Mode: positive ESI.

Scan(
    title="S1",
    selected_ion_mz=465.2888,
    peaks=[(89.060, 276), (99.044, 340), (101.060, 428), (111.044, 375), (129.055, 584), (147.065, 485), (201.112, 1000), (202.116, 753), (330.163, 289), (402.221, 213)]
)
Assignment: C22H42NO9+; most likely C22H38O9 as [M+NH4]+. No structure assigned. The selected precursor is its M+1 isotope peak. Confidence 0.84. tR 7.4 min.

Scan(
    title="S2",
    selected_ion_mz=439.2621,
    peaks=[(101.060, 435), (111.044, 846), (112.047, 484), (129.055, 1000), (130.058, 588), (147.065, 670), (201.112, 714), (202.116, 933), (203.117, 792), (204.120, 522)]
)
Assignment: By mass alone: 147.065 C6H11O4+, 129.055 C6H9O3+, 111.044 C6H7O2+, 101.060 C5H9O2+. tR 7.5 min.

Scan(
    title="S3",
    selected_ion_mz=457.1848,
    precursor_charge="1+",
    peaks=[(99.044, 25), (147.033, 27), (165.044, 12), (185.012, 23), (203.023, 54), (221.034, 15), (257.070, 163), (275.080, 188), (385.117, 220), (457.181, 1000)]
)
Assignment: By mass alone: 99.044 C5H7O2+. tR 7.5 min.

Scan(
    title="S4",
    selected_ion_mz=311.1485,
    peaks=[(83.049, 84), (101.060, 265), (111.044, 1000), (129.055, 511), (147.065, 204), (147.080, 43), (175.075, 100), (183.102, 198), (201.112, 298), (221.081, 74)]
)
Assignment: Tentative composition C16H23O6+. This scan alone may not settle the call. Confidence 0.74. tR 7.5 min.
Peaks: 83.049: C5H7O+; 101.060: C5H9O2+; 111.044: C6H7O2+; 129.055: C6H9O3+; 147.065: C6H11O4+; 147.080: C10H11O+; 175.075: C11H11O2+; 183.102: C10H15O3+; 201.112: C10H17O4+; 221.081: C12H13O4+ (C4H10O2 lost)

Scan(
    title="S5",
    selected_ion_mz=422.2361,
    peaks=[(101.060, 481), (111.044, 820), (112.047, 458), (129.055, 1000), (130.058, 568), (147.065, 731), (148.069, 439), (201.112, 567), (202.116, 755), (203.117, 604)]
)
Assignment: By mass alone: 147.065 C6H11O4+, 129.055 C6H9O3+, 111.044 C6H7O2+, 101.060 C5H9O2+. tR 7.5 min.

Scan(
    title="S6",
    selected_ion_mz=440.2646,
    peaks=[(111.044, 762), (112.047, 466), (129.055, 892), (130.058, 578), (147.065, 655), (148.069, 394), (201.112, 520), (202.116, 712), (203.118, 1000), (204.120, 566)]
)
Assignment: Composition C23H38NO7+; not identified further. This scan alone may not settle the call. Some main peaks are unassigned, so the spectrum may be mixed. tR 7.5 min.

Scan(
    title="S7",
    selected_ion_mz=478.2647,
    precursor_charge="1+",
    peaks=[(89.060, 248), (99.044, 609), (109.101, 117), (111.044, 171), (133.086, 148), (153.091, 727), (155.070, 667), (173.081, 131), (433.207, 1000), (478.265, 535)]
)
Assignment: C22H40NO10+; most likely C22H36O10 as [M+NH4]+. No structure assigned. This scan alone may not settle the call. Confidence 0.78. tR 7.6 min.
Peaks: 89.060: C4H9O2+; 99.044: C5H7O2+; 109.101: C8H13+; 111.044: C6H7O2+; 133.086: C6H13O3+; 153.091: C9H13O2+; 155.070: C8H11O3+; 173.081: C8H13O4+; 433.207: C20H33O10+ (C2H7N lost); 478.265: C22H40NO10+ precursor

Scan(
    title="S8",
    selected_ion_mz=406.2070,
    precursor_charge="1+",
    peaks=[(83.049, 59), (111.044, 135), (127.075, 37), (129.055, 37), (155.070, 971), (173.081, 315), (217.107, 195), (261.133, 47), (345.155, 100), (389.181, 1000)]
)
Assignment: Tentatively 1,4,7,14,17-pentaoxacyclotricosane-8,13,18,23-tetrone, O=C1CCCCC(=O)OCCOC(=O)CCCCC(=O)OCCOCCO1 (C18H28O9, [M+NH4]+). Confidence 0.64. tR 7.6 min.
Peaks: 83.049: C5H7O+; 111.044: C6H7O2+; 155.070: C8H11O3+; 173.081: C8H13O4+; 217.107: C10H17O5+; 261.133: C12H21O6+; 345.155: C16H25O8+ (C2H7NO lost); 389.181: C18H29O9+ (NH3 lost)
Candidates for C18H28O9 [M+NH4]+, with the chance of each: 1,4,7,14,17-pentaoxacyclotricosane-8,13,18,23-tetrone, O=C1CCCCC(=O)OCCOC(=O)CCCCC(=O)OCCOCCO1, p=0.64; other, p=0.36

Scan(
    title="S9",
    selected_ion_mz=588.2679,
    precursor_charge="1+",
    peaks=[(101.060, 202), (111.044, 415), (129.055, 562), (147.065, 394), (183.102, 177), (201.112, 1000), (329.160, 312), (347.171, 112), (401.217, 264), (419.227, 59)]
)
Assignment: Tentative composition C24H46NO13S+. Confidence 0.58. tR 7.7 min.
Peaks: 101.060: C5H9O2+; 111.044: C6H7O2+; 129.055: C6H9O3+; 147.065: C6H11O4+; 183.102: C10H15O3+; 201.112: C10H17O4+; 329.160: C16H25O7+; 347.171: C16H27O8+; 401.217: C20H33O8+; 419.227: C20H35O9+

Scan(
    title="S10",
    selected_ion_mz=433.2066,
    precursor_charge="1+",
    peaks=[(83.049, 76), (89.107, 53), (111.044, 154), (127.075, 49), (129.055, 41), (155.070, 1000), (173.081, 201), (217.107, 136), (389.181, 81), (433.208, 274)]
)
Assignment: Tentatively 1,4,7,14,17,20-hexaoxacyclohexacosane-8,13,21,26-tetrone, O=C1CCCCC(=O)OCCOCCOC(=O)CCCCC(=O)OCCOCCO1 (C20H32O10, [M+H]+). Confidence 0.66. tR 7.7 min.
Peaks: 83.049: C5H7O+; 111.044: C6H7O2+; 127.075: C7H11O2+; 129.055: C6H9O3+; 155.070: C8H11O3+; 173.081: C8H13O4+; 217.107: C10H17O5+; 389.181: C18H29O9+ (C2H4O lost); 433.208: C20H33O10+ precursor
Candidates for C20H32O10 [M+H]+, with the chance of each: 1,4,7,14,17,20-hexaoxacyclohexacosane-8,13,21,26-tetrone, O=C1CCCCC(=O)OCCOCCOC(=O)CCCCC(=O)OCCOCCO1, p=0.66; other, p=0.34

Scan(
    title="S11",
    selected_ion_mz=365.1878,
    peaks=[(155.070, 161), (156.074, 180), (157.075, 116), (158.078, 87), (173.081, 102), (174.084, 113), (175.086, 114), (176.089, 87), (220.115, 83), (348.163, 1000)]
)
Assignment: By mass alone: 155.070 C8H11O3+. tR 7.7 min.

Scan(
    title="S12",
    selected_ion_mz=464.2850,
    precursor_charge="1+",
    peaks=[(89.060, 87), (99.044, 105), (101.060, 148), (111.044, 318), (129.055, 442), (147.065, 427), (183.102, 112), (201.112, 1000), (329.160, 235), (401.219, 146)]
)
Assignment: C22H42NO9+; most likely C22H38O9 as [M+NH4]+. No structure assigned. Confidence 0.87. tR 7.7 min.
Peaks: 89.060: C4H9O2+; 99.044: C5H7O2+; 101.060: C5H9O2+; 111.044: C6H7O2+; 129.055: C6H9O3+; 147.065: C6H11O4+; 183.102: C10H15O3+; 201.112: C10H17O4+

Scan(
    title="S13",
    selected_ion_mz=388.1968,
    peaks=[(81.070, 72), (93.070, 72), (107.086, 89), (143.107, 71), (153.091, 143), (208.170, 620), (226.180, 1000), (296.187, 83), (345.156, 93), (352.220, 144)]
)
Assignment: Tentative composition C18H30NO8+. Confidence 0.75. tR 7.7 min.
Peaks: 81.070: C6H9+; 93.070: C7H9+; 107.086: C8H11+; 143.107: C8H15O2+; 153.091: C9H13O2+; 208.170: C13H22NO+; 226.180: C13H24NO2+; 345.156: C16H25O8+ (C2H5N lost)

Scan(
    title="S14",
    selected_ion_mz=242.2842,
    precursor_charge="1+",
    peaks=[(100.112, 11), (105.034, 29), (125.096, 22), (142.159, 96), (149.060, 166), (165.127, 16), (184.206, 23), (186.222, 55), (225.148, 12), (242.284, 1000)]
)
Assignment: Composition C16H36N+; not identified further. tR 7.7 min.

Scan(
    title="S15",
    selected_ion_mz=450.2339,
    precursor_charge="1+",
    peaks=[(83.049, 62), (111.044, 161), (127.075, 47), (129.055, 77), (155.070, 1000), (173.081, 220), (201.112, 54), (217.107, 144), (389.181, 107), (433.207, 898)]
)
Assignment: Tentatively 1,4,7,14,17,20-hexaoxacyclohexacosane-8,13,21,26-tetrone, O=C1CCCCC(=O)OCCOCCOC(=O)CCCCC(=O)OCCOCCO1 or a related isomer (C20H32O10, [M+NH4]+). Confidence 0.52. tR 7.7 min.
Peaks: 83.049: C5H7O+; 111.044: C6H7O2+; 127.075: C7H11O2+; 129.055: C6H9O3+; 155.070: C8H11O3+; 173.081: C8H13O4+; 201.112: C10H17O4+; 217.107: C10H17O5+; 389.181: C18H29O9+ (C2H7NO lost); 433.207: C20H33O10+ (NH3 lost)
Candidates for C20H32O10 [M+NH4]+, with the chance of each: 1,4,7,14,17,20-hexaoxacyclohexacosane-8,13,21,26-tetrone, O=C1CCCCC(=O)OCCOCCOC(=O)CCCCC(=O)OCCOCCO1, p=0.33; other, p=0.67

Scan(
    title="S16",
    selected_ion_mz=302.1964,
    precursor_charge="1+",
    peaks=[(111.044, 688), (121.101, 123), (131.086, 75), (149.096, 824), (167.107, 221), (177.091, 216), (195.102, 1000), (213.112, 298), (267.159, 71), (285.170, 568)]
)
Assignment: C15H28NO5+; most likely C15H24O5 as [M+NH4]+. No structure assigned. Confidence 0.97. tR 7.7 min.
Peaks: 111.044: C6H7O2+; 121.101: C9H13+; 131.086: C10H11+; 149.096: C10H13O+; 167.107: C10H15O2+; 213.112: C11H17O4+ (C4H11NO lost); 267.159: C15H23O4+ (H2O + NH3 lost); 285.170: C15H25O5+ (NH3 lost)

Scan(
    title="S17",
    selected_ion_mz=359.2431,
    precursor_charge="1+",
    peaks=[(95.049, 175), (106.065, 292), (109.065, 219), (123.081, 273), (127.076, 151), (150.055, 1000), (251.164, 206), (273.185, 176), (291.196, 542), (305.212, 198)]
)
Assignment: C19H35O6+; most likely C19H34O6 as [M+H]+. No structure assigned. Class: Fatty Acyls. Confidence 0.94. tR 7.8 min.
Peaks: 95.049: C6H7O+; 109.065: C7H9O+; 123.081: C8H11O+; 127.076: C7H11O2+; 273.185: C18H25O2+ (CH10O4 lost); 291.196: C18H27O3+ (CH8O3 lost); 305.212: C19H29O3+ (3 H2O lost)

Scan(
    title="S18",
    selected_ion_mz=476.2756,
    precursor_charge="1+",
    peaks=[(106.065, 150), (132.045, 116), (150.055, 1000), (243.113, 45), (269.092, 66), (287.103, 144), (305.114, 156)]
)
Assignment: By mass alone: 106.065 C7H8N+. Candidate ion formulas, none certain: C25H38N3O6+ (score 0.42, explains 92%). tR 7.8 min.

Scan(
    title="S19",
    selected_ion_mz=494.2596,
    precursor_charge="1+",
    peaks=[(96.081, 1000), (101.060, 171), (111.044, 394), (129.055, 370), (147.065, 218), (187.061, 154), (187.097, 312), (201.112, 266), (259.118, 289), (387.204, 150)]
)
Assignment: Tentative composition C22H40NO11+. Confidence 0.87. tR 7.9 min.
Peaks: 101.060: C5H9O2+; 111.044: C6H7O2+; 129.055: C6H9O3+; 147.065: C6H11O4+; 187.061: C8H11O5+; 187.097: C9H15O4+; 201.112: C10H17O4+; 259.118: C12H19O6+

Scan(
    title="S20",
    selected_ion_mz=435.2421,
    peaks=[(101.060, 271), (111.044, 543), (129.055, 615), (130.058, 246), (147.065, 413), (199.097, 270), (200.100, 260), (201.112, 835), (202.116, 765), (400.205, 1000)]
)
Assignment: C20H36NO9+; most likely C20H32O9 as [M+NH4]+. No structure assigned. The selected precursor is its M+1 isotope peak. Confidence 0.86. tR 7.9 min.

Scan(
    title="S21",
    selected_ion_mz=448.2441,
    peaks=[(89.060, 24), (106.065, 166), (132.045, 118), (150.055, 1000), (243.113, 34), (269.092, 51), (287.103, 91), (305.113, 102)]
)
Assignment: Tentative composition C23H34N3O6+. Confidence 0.62. tR 7.9 min.
Peaks: 106.065: C7H8N+; 132.045: C8H6NO+; 150.055: C8H8NO2+; 287.103: C15H15N2O4+; 305.113: C15H17N2O5+
Candidates for C23H30N2O6 [M+NH4]+, with the chance of each: O=C(Nc1ccc(Cc2ccc(NC(=O)OCCCCO)cc2)cc1)OCCCCO, p=0.14; other, p=0.86

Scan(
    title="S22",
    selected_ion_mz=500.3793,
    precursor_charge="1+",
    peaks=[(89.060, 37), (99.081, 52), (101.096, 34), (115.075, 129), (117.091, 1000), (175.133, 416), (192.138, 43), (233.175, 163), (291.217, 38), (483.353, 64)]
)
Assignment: [M+NH4]+ of C24H50O9, probably PPG (8), CC(O)COC(C)COC(C)COC(C)COC(C)COC(C)COC(C)COC(C)CO. Confidence 0.77. tR 7.9 min.
Peaks: 99.081: C6H11O+; 115.075: C6H11O2+; 117.091: C6H13O2+; 175.133: C9H19O3+; 192.138: C12H18NO+; 233.175: C12H25O4+; 483.353: C24H51O9+ (NH3 lost)
Candidates for C24H50O9 [M+NH4]+, with the chance of each: PPG (8), CC(O)COC(C)COC(C)COC(C)COC(C)COC(C)COC(C)COC(C)CO, p=0.77; OCCCOCCCOCCCOCCCOCCCOCCCOCCCOCCCO, p=0.05; CC(O)COC(C)COC(C)COC(C)COCC(C)OCC(C)OCC(C)OCC(C)O, p=0.04; other, p=0.14

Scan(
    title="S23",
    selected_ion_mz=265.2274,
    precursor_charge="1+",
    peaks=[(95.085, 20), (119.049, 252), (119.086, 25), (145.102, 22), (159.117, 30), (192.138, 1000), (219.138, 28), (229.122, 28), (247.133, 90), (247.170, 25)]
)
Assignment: Tentative composition C16H29N2O+. The call may need more than this one scan. Confidence 0.63. tR 7.9 min.
Peaks: 119.049: C8H7O+; 192.138: C12H18NO+ (C4H11N lost)

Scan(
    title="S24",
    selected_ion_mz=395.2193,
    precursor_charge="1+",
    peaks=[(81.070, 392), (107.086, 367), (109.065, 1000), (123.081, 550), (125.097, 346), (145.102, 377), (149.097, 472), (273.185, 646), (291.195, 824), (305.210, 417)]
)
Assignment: Candidate ion formulas, none certain: C18H36O7P+ (score 0.57, explains 89%). If right, neutral C18H35O7P, [M+H]+. If C18H36O7P+: assigned ions: 291.195 C18H27O3+, 149.097 C10H13O+, 145.102 C11H13+, 125.097 C8H13O+, 123.081 C8H11O+, 109.065 C7H9O+, 107.086 C8H11+, 81.070 C6H9+. tR 7.9 min.

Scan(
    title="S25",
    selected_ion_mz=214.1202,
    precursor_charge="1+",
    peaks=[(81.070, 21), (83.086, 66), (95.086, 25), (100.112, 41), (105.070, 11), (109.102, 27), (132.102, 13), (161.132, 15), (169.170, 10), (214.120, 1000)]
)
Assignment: Tentative composition C12H17NNaO+. This scan alone may not settle the call. Confidence 0.79. tR 8.0 min.
Peaks: 81.070: C6H9+; 83.086: C6H11+; 95.086: C7H11+; 100.112: C6H14N+; 105.070: C8H9+; 109.102: C8H13+; 161.132: C12H17+ (NNaO lost); 214.120: C12H17NNaO+ precursor

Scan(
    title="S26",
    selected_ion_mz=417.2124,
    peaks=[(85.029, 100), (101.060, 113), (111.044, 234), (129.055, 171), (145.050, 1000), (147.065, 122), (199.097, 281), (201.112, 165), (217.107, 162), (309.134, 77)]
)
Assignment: Tentative composition C20H33O9+. Confidence 0.89. tR 8.0 min.
Peaks: 85.029: C4H5O2+; 101.060: C5H9O2+; 111.044: C6H7O2+; 129.055: C6H9O3+; 145.050: C6H9O4+; 147.065: C6H11O4+; 199.097: C10H15O4+; 201.112: C10H17O4+; 217.107: C10H17O5+

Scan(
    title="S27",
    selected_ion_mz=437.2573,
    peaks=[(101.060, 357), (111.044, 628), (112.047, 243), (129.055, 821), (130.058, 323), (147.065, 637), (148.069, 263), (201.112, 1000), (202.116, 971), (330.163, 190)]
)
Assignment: [M+NH4]+ of C20H34O9, probably (AA-BD)2 linear, O=C(O)CCCCC(=O)OCCCCOC(=O)CCCCC(=O)OCCCCO. The selected precursor is its M+1 isotope peak. Confidence 0.75. tR 8.0 min.

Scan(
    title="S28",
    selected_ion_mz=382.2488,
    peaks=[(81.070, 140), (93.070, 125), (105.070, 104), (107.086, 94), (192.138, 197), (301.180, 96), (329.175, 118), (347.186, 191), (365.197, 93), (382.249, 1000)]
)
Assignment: By mass alone: 107.086 C8H11+, 105.070 C8H9+, 93.070 C7H9+, 81.070 C6H9+. tR 8.0 min.

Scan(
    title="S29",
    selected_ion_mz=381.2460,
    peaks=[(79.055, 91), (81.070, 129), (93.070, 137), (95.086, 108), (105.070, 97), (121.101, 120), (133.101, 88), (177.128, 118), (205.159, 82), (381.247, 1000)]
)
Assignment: Candidate ion formulas, none certain: C22H37O3S+ (score 0.57, explains 100%). If C22H37O3S+: main product ions: 205.159 C14H21O+, 177.128 C12H17O+, 133.101 C10H13+, 121.101 C9H13+, 105.070 C8H9+, 95.086 C7H11+, 93.070 C7H9+, 81.070 C6H9+, 79.055 C6H7+. tR 8.0 min.

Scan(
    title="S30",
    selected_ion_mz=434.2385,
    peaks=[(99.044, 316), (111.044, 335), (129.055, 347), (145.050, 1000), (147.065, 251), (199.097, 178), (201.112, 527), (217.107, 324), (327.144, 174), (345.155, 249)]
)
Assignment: C20H36NO9+; most likely C20H32O9 as [M+NH4]+. No structure assigned. Confidence 0.86. tR 8.0 min.
Peaks: 99.044: C5H7O2+; 111.044: C6H7O2+; 129.055: C6H9O3+; 145.050: C6H9O4+; 147.065: C6H11O4+; 199.097: C10H15O4+; 201.112: C10H17O4+; 217.107: C10H17O5+; 345.155: C16H25O8+ (C4H11NO lost)

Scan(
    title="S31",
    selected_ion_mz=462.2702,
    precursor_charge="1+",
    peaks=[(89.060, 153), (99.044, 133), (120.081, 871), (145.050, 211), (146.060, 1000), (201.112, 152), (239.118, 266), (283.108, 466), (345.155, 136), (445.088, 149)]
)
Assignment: Tentative composition C22H40NO9+. Another ion of the same compound would help confirm this. Confidence 0.73. tR 8.0 min.
Peaks: 89.060: C4H9O2+; 99.044: C5H7O2+; 120.081: C8H10N+; 145.050: C6H9O4+; 146.060: C9H8NO+; 201.112: C10H17O4+; 345.155: C16H25O8+

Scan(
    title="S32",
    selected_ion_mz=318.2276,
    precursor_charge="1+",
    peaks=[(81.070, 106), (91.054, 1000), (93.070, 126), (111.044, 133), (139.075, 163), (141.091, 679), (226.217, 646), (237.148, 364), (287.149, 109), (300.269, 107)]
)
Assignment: Tentative composition C16H32NO5+. Confidence 0.82. tR 8.1 min.
Peaks: 81.070: C6H9+; 91.054: C7H7+; 93.070: C7H9+; 111.044: C6H7O2+; 139.075: C8H11O2+; 141.091: C8H13O2+; 226.217: C14H28NO+ (C2H4O4 lost); 237.148: C14H21O3+ (C2H11NO2 lost)

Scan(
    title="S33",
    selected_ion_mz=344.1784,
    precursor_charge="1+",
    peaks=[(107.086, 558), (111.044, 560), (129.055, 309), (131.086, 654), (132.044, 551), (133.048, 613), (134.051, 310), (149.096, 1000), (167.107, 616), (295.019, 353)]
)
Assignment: Tentative composition C17H27O7+. The selected precursor is its M+1 isotope peak. Confidence 0.65. tR 8.1 min.

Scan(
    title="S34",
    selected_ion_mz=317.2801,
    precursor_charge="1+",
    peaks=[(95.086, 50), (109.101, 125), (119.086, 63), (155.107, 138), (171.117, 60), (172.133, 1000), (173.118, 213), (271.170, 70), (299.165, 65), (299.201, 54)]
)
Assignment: Tentative composition C17H37N2O3+. Another ion of the same compound would help confirm this. Confidence 0.66. tR 8.2 min.
Peaks: 95.086: C7H11+; 109.101: C8H13+; 119.086: C9H11+; 155.107: C9H15O2+; 171.117: C13H15+; 172.133: C9H18NO2+; 173.118: C9H17O3+

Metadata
Source given for the study: environmental samples
MS platform: Q Exactive
Study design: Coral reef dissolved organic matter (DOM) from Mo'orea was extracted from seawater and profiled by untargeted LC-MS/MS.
Setting: coral reef, Mo'orea
Method: Q Exactive LC-MS/MS, PPL extract
Material: seawater DOM (PPL extract)
Project: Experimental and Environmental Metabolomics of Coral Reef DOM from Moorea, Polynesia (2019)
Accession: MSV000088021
